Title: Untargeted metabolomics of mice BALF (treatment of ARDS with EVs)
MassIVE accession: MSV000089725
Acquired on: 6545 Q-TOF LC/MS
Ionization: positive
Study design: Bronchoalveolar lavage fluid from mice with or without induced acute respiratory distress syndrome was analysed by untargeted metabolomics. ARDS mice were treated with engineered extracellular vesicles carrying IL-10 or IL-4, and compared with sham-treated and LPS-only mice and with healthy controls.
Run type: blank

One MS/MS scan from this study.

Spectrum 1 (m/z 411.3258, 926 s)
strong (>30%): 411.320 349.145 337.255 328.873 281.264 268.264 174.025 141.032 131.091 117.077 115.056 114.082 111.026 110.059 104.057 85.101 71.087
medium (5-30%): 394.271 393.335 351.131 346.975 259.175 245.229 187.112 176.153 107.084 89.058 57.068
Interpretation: Unknown.
